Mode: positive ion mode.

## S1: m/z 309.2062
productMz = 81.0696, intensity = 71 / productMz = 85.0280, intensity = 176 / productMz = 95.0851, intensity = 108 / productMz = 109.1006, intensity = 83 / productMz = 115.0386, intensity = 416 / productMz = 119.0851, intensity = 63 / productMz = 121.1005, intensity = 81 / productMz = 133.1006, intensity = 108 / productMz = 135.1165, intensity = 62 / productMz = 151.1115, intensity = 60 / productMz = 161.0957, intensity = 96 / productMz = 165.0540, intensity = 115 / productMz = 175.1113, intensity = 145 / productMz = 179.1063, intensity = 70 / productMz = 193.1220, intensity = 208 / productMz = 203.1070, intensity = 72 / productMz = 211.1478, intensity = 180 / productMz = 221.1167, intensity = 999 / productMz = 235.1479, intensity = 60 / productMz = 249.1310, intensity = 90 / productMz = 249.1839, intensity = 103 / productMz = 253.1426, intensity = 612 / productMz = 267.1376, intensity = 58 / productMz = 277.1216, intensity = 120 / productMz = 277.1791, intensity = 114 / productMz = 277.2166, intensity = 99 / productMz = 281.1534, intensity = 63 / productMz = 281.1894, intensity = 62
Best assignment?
C18H29O4+; most likely C18H28O4 as [M+H]+. No structure assigned. Confidence 0.84. Retention 9.4 min.
Annotated peaks: 277.1791 = C17H25O3+ (loss of CH4O); 253.1426 = C14H21O4+ (loss of C4H8); 249.1839 = C16H25O2+ (loss of C2H4O2); 221.1167 = C13H17O3+ (loss of C5H12O); 211.1478 = C16H19+ (loss of C2H10O4); 193.1220 = C12H17O2+; 179.1063 = C11H15O2+; 175.1113 = C12H15O+; 165.0540 = C9H9O3+; 161.0957 = C11H13O+; 151.1115 = C10H15O+; 135.1165 = C10H15+; 133.1006 = C10H13+; 121.1005 = C9H13+; 119.0851 = C9H11+; 115.0386 = C5H7O3+; 109.1006 = C8H13+; 95.0851 = C7H11+; 85.0280 = C4H5O2+; 81.0696 = C6H9+

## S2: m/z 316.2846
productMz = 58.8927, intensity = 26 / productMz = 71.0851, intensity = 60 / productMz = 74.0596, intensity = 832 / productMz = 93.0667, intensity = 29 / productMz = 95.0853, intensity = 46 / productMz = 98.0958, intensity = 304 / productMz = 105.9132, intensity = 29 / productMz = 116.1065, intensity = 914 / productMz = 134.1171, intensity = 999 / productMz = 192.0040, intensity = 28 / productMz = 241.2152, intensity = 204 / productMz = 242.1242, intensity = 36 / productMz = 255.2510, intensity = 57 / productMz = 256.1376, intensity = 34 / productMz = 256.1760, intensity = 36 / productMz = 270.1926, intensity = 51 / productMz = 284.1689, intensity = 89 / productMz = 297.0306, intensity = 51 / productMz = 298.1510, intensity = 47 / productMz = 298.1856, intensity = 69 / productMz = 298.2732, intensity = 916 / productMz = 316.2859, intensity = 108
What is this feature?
[M+H]+ of C18H37NO3; probably N,N-bis(2-hydroxypropyl)dodecanamide, CCCCCCCCCCCC(=O)N(CC(C)O)CC(C)O or a near isomer. Confidence 0.73. Retention 9.2 min.
Candidates for C18H37NO3 [M+H]+, with the chance of each: 73% N,N-bis(2-hydroxypropyl)dodecanamide, CCCCCCCCCCCC(=O)N(CC(C)O)CC(C)O; 27% none of these
Annotated peaks: 316.2859 = C18H38NO3+ (precursor); 298.2732 = C18H36NO2+ (loss of H2O); 241.2152 = C15H29O2+ (loss of C3H9NO); 134.1171 = C6H16NO2+; 116.1065 = C6H14NO+; 98.0958 = C6H12N+; 95.0853 = C7H11+; 74.0596 = C3H8NO+; 71.0851 = C5H11+

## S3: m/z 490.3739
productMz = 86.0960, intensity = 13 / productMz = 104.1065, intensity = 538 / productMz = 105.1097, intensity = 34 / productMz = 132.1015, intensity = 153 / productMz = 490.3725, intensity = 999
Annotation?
[M+H]+ of C26H51NO7; probably LDGCC 16:0, CCCCCCCCCCCCCCCC(=O)OCC(O)COC(OCC[N+](C)(C)C)C(=O)[O-] or a near isomer. Confidence 0.84. Retention 9.2 min.
Candidates for C26H51NO7 [M+H]+, with the chance of each: 84% LDGCC 16:0, CCCCCCCCCCCCCCCC(=O)OCC(O)COC(OCC[N+](C)(C)C)C(=O)[O-]; 16% none of these
Annotated peaks: 490.3725 = C26H52NO7+ (precursor); 132.1015 = C6H14NO2+; 104.1065 = C5H14NO+

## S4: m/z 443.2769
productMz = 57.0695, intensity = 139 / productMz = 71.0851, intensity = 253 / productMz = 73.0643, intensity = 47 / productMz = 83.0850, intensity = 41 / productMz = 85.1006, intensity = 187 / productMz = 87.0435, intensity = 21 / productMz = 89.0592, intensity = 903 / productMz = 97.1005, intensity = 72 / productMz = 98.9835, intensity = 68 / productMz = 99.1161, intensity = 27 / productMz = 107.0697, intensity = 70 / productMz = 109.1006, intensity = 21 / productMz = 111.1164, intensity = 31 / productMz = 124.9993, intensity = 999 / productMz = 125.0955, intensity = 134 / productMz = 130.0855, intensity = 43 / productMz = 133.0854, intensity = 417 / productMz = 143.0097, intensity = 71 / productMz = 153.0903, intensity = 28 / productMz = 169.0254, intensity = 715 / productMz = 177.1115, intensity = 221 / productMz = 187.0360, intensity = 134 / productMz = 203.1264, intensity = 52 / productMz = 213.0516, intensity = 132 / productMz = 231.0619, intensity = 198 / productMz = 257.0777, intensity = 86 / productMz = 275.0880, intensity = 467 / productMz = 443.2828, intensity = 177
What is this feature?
[M+H]+ of C20H43O8P; a weak lead is CCCCCCCCCCCCOCCOCCOCCOCCOP(=O)(O)O or something close to it. Class: Organic phosphoric acids and derivatives. Confidence 0.65. Retention 9.5 min.
Candidates for C20H43O8P [M+H]+, with the chance of each: 65% CCCCCCCCCCCCOCCOCCOCCOCCOP(=O)(O)O; 35% none of these
Annotated peaks: 275.0880 = C8H20O8P+; 257.0777 = C8H18O7P+; 231.0619 = C6H16O7P+; 213.0516 = C6H14O6P+; 203.1264 = C10H19O4+; 187.0360 = C4H12O6P+; 177.1115 = C8H17O4+; 169.0254 = C4H10O5P+; 143.0097 = C2H8O5P+; 133.0854 = C6H13O3+; 125.0955 = C8H13O+; 124.9993 = C2H6O4P+; 107.0697 = C4H11O3+; 98.9835 = H4O4P+; 97.1005 = C7H13+; 89.0592 = C4H9O2+; 85.1006 = C6H13+; 83.0850 = C6H11+; 73.0643 = C4H9O+; 71.0851 = C5H11+; 57.0695 = C4H9+

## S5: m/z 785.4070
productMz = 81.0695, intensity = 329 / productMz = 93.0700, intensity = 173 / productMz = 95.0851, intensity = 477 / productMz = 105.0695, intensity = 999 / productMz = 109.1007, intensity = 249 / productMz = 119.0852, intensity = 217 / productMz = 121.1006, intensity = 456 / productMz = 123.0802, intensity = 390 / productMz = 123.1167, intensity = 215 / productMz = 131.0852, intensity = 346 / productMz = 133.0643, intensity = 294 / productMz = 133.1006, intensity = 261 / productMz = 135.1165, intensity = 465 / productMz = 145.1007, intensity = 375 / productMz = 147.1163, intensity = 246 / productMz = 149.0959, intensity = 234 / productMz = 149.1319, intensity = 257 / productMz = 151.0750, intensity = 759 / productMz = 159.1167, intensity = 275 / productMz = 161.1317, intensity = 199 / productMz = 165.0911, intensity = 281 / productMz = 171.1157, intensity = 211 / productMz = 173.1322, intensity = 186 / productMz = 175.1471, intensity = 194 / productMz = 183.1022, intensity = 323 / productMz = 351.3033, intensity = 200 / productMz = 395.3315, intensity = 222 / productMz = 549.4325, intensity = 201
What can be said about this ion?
By mass alone: 173.1322 C13H17+, 171.1157 C13H15+, 161.1317 C12H17+, 159.1167 C12H15+, 151.0750 C9H11O2+, 149.1319 C11H17+, 149.0959 C10H13O+, 147.1163 C11H15+, 145.1007 C11H13+, 135.1165 C10H15+, 133.1006 C10H13+, 131.0852 C10H11+, 123.1167 C9H15+, 123.0802 C8H11O+, 121.1006 C9H13+, 119.0852 C9H11+, 109.1007 C8H13+, 105.0695 C8H9+, 95.0851 C7H11+, 93.0700 C7H9+, 81.0695 C6H9+. No confident formula. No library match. Retention 9.0 min.

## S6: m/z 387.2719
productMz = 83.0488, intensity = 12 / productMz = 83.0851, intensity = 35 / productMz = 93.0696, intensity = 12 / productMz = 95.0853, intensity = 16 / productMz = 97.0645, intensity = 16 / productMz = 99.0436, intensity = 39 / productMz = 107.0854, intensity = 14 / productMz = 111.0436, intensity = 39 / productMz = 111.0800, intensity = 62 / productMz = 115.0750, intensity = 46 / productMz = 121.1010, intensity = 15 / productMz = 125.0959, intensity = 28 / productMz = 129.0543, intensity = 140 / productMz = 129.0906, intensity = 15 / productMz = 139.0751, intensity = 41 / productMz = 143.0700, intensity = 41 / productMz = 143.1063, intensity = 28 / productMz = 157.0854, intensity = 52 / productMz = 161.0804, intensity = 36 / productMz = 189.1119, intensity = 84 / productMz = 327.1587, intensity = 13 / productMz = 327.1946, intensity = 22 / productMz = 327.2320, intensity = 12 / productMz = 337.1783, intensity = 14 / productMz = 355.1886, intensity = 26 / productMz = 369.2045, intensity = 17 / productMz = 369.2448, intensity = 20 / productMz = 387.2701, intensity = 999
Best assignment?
Ion formula probably C19H40NaO6+. This ion alone may not settle the call. Confidence 0.65. Retention 9.1 min.
Annotated peaks: 387.2701 = C19H40NaO6+ (precursor); 189.1119 = C9H17O4+; 161.0804 = C7H13O4+; 157.0854 = C8H13O3+; 143.1063 = C8H15O2+; 143.0700 = C7H11O3+; 139.0751 = C8H11O2+; 129.0906 = C7H13O2+; 129.0543 = C6H9O3+; 125.0959 = C8H13O+; 121.1010 = C9H13+; 115.0750 = C6H11O2+; 111.0800 = C7H11O+; 111.0436 = C6H7O2+; 107.0854 = C8H11+; 99.0436 = C5H7O2+; 97.0645 = C6H9O+; 95.0853 = C7H11+; 93.0696 = C7H9+; 83.0851 = C6H11+; 83.0488 = C5H7O+

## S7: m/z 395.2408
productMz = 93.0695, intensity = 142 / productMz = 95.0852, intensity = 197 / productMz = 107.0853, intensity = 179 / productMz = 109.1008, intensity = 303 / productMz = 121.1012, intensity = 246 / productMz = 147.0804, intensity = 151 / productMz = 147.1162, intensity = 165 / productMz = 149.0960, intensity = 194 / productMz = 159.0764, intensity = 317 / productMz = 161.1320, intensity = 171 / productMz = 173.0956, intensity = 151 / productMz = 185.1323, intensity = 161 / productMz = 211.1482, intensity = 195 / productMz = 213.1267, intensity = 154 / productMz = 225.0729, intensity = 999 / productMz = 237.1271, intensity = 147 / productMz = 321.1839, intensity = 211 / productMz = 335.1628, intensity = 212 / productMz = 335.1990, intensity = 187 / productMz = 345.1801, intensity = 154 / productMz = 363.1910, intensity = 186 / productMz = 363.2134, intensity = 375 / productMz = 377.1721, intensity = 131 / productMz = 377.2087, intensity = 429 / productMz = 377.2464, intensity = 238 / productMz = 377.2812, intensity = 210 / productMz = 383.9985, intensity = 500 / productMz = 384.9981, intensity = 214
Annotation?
Neutral losses: CH4O to 363.2134. By mass alone: 161.1320 C12H17+, 149.0960 C10H13O+, 147.1162 C11H15+, 121.1012 C9H13+, 109.1008 C8H13+, 107.0853 C8H11+, 95.0852 C7H11+, 93.0695 C7H9+. No confident formula. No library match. Retention 9.4 min.

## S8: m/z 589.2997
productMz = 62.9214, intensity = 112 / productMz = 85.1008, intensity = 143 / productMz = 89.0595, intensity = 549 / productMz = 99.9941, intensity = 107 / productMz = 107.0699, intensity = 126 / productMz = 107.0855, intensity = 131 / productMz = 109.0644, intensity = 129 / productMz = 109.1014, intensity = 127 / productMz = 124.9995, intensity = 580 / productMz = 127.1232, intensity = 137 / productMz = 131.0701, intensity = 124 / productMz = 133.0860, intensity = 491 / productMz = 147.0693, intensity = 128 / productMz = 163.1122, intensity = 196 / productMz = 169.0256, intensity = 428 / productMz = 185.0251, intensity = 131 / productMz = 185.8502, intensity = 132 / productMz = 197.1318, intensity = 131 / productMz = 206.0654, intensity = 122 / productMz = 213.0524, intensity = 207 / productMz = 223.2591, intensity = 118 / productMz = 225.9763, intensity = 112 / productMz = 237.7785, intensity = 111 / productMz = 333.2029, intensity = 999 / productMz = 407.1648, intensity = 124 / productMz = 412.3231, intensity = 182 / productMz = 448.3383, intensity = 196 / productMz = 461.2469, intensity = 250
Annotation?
Ion formula probably C30H46NaO10+. This scan alone may not settle the call. Confidence 0.72. Retention 9.0 min.
Annotated peaks: 333.2029 = C18H30NaO4+; 197.1318 = C15H17+; 169.0256 = C9H6NaO2+; 133.0860 = C6H13O3+; 131.0701 = C6H11O3+; 109.1014 = C8H13+; 109.0644 = C7H9O+; 107.0855 = C8H11+; 107.0699 = C4H11O3+; 89.0595 = C4H9O2+; 85.1008 = C6H13+

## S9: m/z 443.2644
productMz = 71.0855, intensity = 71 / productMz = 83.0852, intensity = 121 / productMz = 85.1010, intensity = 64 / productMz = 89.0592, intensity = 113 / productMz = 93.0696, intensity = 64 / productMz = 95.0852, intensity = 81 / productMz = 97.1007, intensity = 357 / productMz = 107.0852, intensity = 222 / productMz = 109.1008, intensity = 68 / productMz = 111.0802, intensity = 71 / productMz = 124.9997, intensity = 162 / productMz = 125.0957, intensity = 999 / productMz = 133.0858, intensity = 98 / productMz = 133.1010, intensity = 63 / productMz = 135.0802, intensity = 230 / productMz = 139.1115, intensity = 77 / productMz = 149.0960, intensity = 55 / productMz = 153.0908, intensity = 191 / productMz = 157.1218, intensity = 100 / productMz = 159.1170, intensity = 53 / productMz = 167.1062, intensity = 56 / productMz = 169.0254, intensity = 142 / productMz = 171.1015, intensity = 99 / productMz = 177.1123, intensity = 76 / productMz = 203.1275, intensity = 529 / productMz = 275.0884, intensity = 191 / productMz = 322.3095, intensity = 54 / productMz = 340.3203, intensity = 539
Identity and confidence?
C23H39O8+; most likely C23H38O8 as [M+H]+. No structure assigned. Confidence 0.71. Retention 9.0 min.
Annotated peaks: 203.1275 = C10H19O4+; 177.1123 = C8H17O4+; 171.1015 = C9H15O3+; 167.1062 = C10H15O2+; 159.1170 = C12H15+; 157.1218 = C9H17O2+; 153.0908 = C9H13O2+; 149.0960 = C10H13O+; 139.1115 = C9H15O+; 135.0802 = C9H11O+; 133.1010 = C10H13+; 133.0858 = C6H13O3+; 125.0957 = C8H13O+; 111.0802 = C7H11O+; 109.1008 = C8H13+; 107.0852 = C8H11+; 97.1007 = C7H13+; 95.0852 = C7H11+; 93.0696 = C7H9+; 89.0592 = C4H9O2+; 85.1010 = C6H13+; 83.0852 = C6H11+; 71.0855 = C5H11+

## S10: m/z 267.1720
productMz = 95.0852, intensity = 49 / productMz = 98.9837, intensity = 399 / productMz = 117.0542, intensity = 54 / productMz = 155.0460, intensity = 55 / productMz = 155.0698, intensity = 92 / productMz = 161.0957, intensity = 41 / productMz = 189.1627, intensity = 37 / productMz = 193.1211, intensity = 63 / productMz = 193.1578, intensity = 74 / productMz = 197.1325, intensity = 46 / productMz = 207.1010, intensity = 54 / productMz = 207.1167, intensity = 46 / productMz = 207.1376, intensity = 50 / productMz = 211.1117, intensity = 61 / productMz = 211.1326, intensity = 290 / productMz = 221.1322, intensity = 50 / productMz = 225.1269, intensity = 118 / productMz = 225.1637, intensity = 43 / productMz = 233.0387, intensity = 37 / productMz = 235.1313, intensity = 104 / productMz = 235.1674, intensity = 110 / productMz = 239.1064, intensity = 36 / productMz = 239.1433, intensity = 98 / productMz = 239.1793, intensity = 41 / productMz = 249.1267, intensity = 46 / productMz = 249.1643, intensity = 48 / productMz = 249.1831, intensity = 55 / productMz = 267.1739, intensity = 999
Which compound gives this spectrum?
By mass alone: 95.0852 C7H11+. No confident formula. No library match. Retention 9.3 min.

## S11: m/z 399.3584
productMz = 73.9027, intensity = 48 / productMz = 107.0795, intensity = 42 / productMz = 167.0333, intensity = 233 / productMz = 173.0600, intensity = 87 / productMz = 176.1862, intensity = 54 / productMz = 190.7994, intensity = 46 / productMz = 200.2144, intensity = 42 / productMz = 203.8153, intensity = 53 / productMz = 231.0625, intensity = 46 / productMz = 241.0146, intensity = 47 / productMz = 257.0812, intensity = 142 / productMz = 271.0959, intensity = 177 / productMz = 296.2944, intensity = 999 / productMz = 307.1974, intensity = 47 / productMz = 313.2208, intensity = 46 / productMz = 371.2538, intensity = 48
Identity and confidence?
C23H47N2O3+; most likely C23H46N2O3 as [M+H]+. No structure assigned. Class: Carboxylic acids and derivatives. This scan alone may not settle the call. Confidence 0.83. Retention 9.2 min.
Candidates for C23H46N2O3 [M+H]+, with the chance of each: 32% pendecamaine, CCCCCCCCCCCCCCCC(=O)NCCC[N+](C)(C)CC(=O)[O-]; 68% none of these
Annotated peaks: 296.2944 = C19H38NO+

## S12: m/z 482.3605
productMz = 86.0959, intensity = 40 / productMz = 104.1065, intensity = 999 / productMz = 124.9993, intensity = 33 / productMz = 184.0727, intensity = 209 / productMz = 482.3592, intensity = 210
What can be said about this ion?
Probably LPC O-16:0, C24H52NO6P, as [M+H]+. Confidence 0.84. Retention 9.5 min.
Annotated peaks: 482.3592 = C24H53NO6P+ (precursor); 184.0727 = C5H15NO4P+; 104.1065 = C5H14NO+

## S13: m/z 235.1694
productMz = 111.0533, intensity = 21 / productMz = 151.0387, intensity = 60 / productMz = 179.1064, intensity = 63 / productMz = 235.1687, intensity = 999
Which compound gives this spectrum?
C15H23O2+; most likely C15H22O2 as [M+H]+. No structure assigned. Retention 9.4 min.

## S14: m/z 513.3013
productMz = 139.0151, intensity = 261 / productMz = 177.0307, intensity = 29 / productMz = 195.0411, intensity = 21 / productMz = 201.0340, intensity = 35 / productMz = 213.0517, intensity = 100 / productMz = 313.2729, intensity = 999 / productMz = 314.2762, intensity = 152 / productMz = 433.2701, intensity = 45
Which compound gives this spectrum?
Tentative formulas, best first: C24H50O7PS+ (90% of fragment height); C29H46NaO4S+ (90% of fragment height). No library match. Retention 9.3 min.

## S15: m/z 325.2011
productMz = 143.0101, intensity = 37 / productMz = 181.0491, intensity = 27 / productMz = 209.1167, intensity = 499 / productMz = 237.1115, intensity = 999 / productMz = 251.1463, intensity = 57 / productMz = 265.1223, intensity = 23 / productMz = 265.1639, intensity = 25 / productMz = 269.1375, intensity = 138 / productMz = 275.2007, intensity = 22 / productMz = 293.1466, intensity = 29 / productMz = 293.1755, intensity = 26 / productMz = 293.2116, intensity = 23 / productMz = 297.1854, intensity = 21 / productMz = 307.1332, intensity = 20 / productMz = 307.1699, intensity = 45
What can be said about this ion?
Ion formula probably C18H29O5+. This scan alone may not settle the call. Confidence 0.75. Retention 9.1 min.
Candidates for C18H28O5 [M+H]+, with the chance of each: 9% CC(=O)OCC12C(OC(C)=O)CCC(C)(C)C1CCCC21CO1; 5% Hymeglusin, CC(=CC(=O)O)C=C(C)CC(C)CCCCC1OC(=O)C1CO; 86% none of these
Annotated peaks: 269.1375 = C14H21O5+ (loss of C4H8); 237.1115 = C13H17O4+ (loss of C5H12O); 209.1167 = C12H17O3+

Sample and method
Source given for the study: environmental samples
Mass spectrometer: LTQ Orbitrap Elite
Run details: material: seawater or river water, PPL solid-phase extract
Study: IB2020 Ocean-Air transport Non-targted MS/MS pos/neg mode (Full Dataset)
